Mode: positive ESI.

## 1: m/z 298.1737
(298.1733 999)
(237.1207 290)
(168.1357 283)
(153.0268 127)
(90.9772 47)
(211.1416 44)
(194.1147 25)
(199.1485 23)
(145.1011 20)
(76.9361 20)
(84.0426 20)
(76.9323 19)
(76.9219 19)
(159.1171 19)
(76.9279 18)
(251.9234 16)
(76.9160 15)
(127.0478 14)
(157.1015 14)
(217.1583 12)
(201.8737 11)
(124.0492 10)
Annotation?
Best ion formula, uncertain: C12H25N3NaO4+. It comes off at 3.7 min.
Peak assignments: 84.0426 C2H7NNaO+; 127.0478 C3H8N2NaO2+; 145.1011 C11H13+; 153.0268 C4H6N2NaO3+; 168.1357 C8H19NNaO+; 211.1416 C9H20N2NaO2+ (loss of C3H5NO2); 237.1207 C10H18N2NaO3+ (loss of C2H7NO); 298.1733 precursor

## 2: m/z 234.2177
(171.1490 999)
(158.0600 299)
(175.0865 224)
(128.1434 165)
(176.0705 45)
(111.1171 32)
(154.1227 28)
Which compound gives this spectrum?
Candidate ion formulas, none certain: C11H28N3O2+ 0.15. Low-mass fragments fit 128.1434 C8H18N+. It comes off at 3.1 min.

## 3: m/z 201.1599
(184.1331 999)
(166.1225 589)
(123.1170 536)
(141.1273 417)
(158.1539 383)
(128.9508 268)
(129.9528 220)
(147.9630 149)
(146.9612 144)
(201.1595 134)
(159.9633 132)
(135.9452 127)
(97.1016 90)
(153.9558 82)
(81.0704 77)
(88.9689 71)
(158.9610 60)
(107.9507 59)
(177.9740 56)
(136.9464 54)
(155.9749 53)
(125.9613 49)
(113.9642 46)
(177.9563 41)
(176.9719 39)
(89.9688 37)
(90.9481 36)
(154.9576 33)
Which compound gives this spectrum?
C10H21N2O2+; most likely C10H20N2O2 as [M+H]+. No structure assigned. It comes off at 3.7 min.
Peak assignments: 81.0704 C6H9+; 97.1016 C7H13+; 123.1170 C9H15+ (loss of CH6N2O2); 141.1273 C9H17O+ (loss of CH4N2O); 158.1539 C9H20NO+ (loss of HNCO); 166.1225 C10H16NO+ (loss of H2O + NH3); 184.1331 C10H18NO2+ (loss of NH3); 201.1595 precursor
Candidates for C10H20N2O2 [M+H]+, with the chance of each: 8-oxononylurea, CC(=O)CCCCCCCNC(N)=O (26%); something else (74%)

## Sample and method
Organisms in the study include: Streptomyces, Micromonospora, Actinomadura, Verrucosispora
Instrument: Q Exactive
Preparation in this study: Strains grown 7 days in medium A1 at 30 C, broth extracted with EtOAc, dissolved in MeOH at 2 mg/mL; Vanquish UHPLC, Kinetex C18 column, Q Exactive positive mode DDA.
Sample: method: Q Exactive, C18, positive mode; material: bacterial culture crude extract; extract: ethyl acetate; strain: PTE-043; medium: medium A1; time: 7 days
Data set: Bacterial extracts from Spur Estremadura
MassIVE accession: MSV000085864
